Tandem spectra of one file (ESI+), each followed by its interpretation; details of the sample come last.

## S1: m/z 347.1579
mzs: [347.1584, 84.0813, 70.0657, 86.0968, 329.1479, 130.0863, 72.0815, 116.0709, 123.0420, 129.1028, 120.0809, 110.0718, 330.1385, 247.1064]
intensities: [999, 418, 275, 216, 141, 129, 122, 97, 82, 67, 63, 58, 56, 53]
annotation: ["precursor", "C5H10N+", "C4H8N+", "C5H12N+", "C16H22N2NaO4+ (H2O lost)", "C6H12NO2+", "C4H10N+", "C5H10NO2+", "C5H8NaO2+", "C6H13N2O+", "C8H10N+", null, null, "C11H16N2NaO3+ (C5H8O2 lost)"]
What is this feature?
Ion formula probably C16H24N2NaO5+. This ion alone may not settle the call. Estimated probability 0.80. Retention 2.4 min.

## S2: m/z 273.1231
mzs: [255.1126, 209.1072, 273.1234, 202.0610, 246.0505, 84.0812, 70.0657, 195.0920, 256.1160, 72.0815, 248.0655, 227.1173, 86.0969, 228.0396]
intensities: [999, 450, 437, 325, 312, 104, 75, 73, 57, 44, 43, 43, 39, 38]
annotation: ["C15H15N2O2+ (H2O lost)", "C14H13N2+ (CH2O2 + H2O lost)", "precursor", null, null, "C5H10N+ (C10H7NO3 lost)", "C4H8N+", "C13H11N2+ (C2H6O3 lost)", null, "C4H10N+", null, "C14H15N2O+ (CH2O2 lost)", null, null]
What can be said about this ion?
C15H17N2O3+; most likely C15H16N2O3 as [M+H]+. No structure assigned. Estimated probability 0.73. Retention 2.4 min.

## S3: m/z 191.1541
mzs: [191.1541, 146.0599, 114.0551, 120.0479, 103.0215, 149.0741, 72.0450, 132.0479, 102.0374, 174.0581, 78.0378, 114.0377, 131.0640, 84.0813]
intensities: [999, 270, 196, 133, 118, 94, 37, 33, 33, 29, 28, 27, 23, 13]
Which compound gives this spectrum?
Ion formula probably C12H19N2+. This ion alone may not settle the call. Retention 2.4 min.

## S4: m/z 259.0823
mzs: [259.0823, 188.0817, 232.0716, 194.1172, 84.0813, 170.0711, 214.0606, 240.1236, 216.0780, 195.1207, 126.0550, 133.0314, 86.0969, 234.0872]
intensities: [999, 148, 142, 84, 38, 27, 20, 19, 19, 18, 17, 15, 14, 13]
annotation: ["precursor", "C10H10N3O+ (C2HNO2 lost)", "C11H10N3O3+ (HCN lost)", null, null, "C10H8N3+ (C2H3NO3 lost)", "C11H8N3O2+ (CH3NO lost)", null, "C11H10N3O2+ (HNCO lost)", null, "C6H8NO2+ (C6H3N3O lost)", null, null, null]
What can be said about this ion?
C12H11N4O3+; most likely C12H10N4O3 as [M+H]+. No structure assigned. This scan alone may not settle the call. Estimated probability 0.91. Retention 2.3 min.
Structure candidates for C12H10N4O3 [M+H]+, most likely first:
8-methoxy-7-methyl-1H-benzo[g]pteridine-2,4-dione, COc1cc2nc3[nH]c(=O)[nH]c(=O)c3nc2cc1C: 0.09
11-hydroxylumichrome, Cc1cc2nc3[nH]c(=O)[nH]c(=O)c3nc2cc1CO: 0.06
something else: 0.85

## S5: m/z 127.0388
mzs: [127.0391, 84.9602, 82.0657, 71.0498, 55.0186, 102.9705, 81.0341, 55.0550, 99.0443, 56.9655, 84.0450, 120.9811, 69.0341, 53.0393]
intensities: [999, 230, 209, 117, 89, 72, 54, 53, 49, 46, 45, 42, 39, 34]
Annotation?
Mass differences fit CO to 99.0443, CH2O2 to 81.0341, C2H2O3 to 53.0393. Low-mass fragments fit 99.0443 C5H7O2+, 81.0341 C5H5O+, 71.0498 C4H7O+, 69.0341 C4H5O+, 53.0393 C4H5+. No formula scored well. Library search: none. Retention 2.4 min.

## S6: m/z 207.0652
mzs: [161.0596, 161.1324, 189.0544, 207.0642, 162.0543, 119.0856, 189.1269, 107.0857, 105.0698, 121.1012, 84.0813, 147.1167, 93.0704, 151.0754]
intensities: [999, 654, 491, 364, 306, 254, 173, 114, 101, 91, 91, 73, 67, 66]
annotation: ["C10H9O2+ (CH2O2 lost)", null, "C11H9O3+ (H2O lost)", "precursor", null, "C9H11+ (C2O4 lost)", null, "C8H11+ (C3O4 lost)", "C8H9+ (C3H2O4 lost)", null, null, null, "C7H9+ (C4H2O4 lost)", "C9H11O2+ (C2O2 lost)"]
Which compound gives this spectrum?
C11H11O4+; most likely C11H10O4 as [M+H]+. No structure assigned. Estimated probability 0.77. Retention 2.3 min.

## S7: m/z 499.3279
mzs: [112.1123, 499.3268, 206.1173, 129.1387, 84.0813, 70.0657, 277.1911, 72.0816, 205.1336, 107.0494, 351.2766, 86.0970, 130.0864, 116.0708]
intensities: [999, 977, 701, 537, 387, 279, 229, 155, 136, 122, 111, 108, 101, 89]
annotation: ["C7H14N+", "precursor", "C12H16NO2+", "C7H17N2+", "C5H10N+", "C4H8N+", "C16H25N2O2+", "C4H10N+", "C12H17N2O+", "C7H7O+", "C19H35N4O2+ (C9H8O2 lost)", "C5H12N+", "C6H12NO2+", "C5H10NO2+"]
Which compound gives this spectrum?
Tentatively O=C(CCc1ccccc1O)NCCCNCCCCNCCCNC(=O)CCc1ccccc1O or a related isomer (C28H42N4O4, [M+H]+). Class: Phenols. Estimated probability 0.51. Retention 2.5 min.
Structure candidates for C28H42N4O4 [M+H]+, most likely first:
O=C(CCc1ccccc1O)NCCCNCCCCNCCCNC(=O)CCc1ccccc1O: 0.17
NCCCNCCCCN(CCCNC(=O)CCc1ccc(O)cc1)C(=O)CCc1ccc(O)cc1 (in silico): 0.07
O=C(CCc1ccc(O)cc1)NCCCNCCCCNCCCNC(=O)CCc1ccc(O)cc1: 0.04
something else: 0.72

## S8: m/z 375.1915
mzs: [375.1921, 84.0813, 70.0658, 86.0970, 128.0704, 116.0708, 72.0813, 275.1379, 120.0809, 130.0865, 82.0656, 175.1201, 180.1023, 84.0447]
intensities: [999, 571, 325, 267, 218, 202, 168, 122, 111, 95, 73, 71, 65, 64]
annotation: ["precursor", "C5H10N+", "C4H8N+", "C5H12N+", "C6H10NO2+", "C5H10NO2+", "C4H10N+", null, "C8H10N+", "C6H12NO2+", "C5H8N+", null, "C10H14NO2+ (C10H13NO3 lost)", "C4H6NO+"]
Best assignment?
Ion formula probably C20H27N2O5+. This ion alone may not settle the call. Estimated probability 0.77. Retention 2.4 min.

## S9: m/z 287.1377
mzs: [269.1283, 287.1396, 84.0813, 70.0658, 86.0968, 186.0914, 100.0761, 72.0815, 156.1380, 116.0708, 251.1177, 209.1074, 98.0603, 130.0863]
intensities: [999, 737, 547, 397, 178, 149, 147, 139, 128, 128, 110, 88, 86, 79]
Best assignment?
Mass differences fit H2O to 269.1283, 2 H2O to 251.1177. Ranked ion formulas (unconfirmed): C16H19N2O3+, score 0.84. If right, neutral C16H18N2O3, [M+H]+. Under C16H19N2O3+: fragment formulas: 269.1283 C16H17N2O2+, 251.1177 C16H15N2O+, 209.1074 C14H13N2+, 186.0914 C12H12NO+, 130.0863 C6H12NO2+, 116.0708 C5H10NO2+, 100.0761 C5H10NO+, 98.0603 C5H8NO+, 86.0968 C5H12N+, 84.0813 C5H10N+, 72.0815 C4H10N+, 70.0658 C4H8N+. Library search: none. Retention 2.4 min.

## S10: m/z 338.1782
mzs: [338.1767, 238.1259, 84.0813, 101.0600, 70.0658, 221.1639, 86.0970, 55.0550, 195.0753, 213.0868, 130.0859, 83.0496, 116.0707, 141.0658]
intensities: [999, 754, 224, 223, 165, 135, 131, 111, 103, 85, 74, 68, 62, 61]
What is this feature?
Ranked ion formulas (unconfirmed): C18H28NO3S+, score 0.63. If right, neutral C18H27NO3S, [M+H]+. Under C18H28NO3S+: assigned ions: 238.1259 C13H20NOS+, 130.0859 C6H12NO2+, 116.0707 C5H10NO2+, 101.0600 C5H9O2+, 86.0970 C5H12N+, 84.0813 C5H10N+, 83.0496 C5H7O+, 70.0658 C4H8N+, 55.0550 C4H7+. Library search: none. Retention 2.4 min.

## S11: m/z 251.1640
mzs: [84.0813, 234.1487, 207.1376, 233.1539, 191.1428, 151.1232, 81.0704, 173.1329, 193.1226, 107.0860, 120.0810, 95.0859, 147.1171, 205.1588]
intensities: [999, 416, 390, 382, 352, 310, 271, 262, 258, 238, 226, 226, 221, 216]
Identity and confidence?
Mass differences fit H2O to 233.1539, CH2O2 to 205.1588, C2H4O2 to 191.1428. Low-mass fragments fit 173.1329 C13H17+, 147.1171 C11H15+, 107.0860 C8H11+, 95.0859 C7H11+, 84.0813 C5H10N+, 81.0704 C6H9+. Possible markers: 84.0813 (lysine or pipecolate immonium). No formula scored well. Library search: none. Retention 2.4 min.

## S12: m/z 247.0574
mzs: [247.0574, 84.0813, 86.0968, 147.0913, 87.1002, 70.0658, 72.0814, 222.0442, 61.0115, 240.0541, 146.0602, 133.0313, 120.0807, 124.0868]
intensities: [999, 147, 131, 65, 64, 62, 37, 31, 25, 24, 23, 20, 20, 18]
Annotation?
Low-mass fragments fit 124.0868 C6H10N3+. No formula scored well. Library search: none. Retention 2.3 min.

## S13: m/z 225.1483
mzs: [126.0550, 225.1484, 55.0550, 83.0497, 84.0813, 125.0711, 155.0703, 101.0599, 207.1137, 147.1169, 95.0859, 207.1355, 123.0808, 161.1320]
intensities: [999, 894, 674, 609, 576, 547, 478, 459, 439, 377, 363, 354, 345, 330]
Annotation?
Mass differences fit CH2O2 + H2O to 161.1320. Low-mass fragments fit 155.0703 C8H11O3+, 147.1169 C11H15+, 123.0808 C8H11O+, 101.0599 C5H9O2+, 95.0859 C7H11+, 83.0497 C5H7O+. No formula scored well. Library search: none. Retention 2.4 min.

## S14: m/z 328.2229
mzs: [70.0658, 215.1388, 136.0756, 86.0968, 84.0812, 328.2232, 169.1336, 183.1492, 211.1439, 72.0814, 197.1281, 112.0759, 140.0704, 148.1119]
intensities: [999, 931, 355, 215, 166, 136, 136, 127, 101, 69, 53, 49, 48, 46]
annotation: ["C4H8N+", "C10H19N2O3+ (C6H11NO lost)", "C8H10NO+ (C8H20N2O3 lost)", "C5H12N+", "C5H10N+", "precursor", "C9H17N2O+ (C7H13NO3 lost)", "C10H19N2O+ (C6H11NO3 lost)", "C11H19N2O2+ (C5H11NO2 lost)", "C4H10N+", "C10H17N2O2+ (C6H13NO2 lost)", "C6H10NO+", "C7H10NO2+ (C9H20N2O2 lost)", "C10H14N+ (C6H16N2O4 lost)"]
Annotation?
Tentatively Ile-Pro-Val, CCC(C)C(N)C(=O)N1CCCC1C(=O)NC(C(=O)O)C(C)C or a related isomer (C16H29N3O4, [M+H]+). Estimated probability 0.52. Retention 2.4 min.

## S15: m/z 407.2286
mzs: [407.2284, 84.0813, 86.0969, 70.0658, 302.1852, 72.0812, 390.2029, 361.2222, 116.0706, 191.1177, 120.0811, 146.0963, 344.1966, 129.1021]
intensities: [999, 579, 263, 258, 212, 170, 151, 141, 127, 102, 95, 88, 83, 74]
annotation: ["precursor", "C5H10N+", "C5H12N+", "C4H8N+", null, "C4H10N+", "C20H28N3O5+ (NH3 lost)", null, "C5H10NO2+", "C11H15N2O+", "C8H10N+", "C10H12N+", "C19H26N3O3+ (CH5NO2 lost)", "C6H13N2O+"]
Best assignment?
Ion formula probably C20H31N4O5+. This ion alone may not settle the call. Estimated probability 0.65. Retention 2.5 min.

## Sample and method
Organism or sample type: Rattus norvegicus
Acquired on: Q Exactive
Extract: methanol-water methanol-water (1:1)
Strain: Sprague Dawley
Method: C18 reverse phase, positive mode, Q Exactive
Time: time point 1
Latitude and longitude as deposited: 42.06 N, 87.67 W
Material: feces
Treatment: control diet
Study: ONR Primary - Stool and Plasma
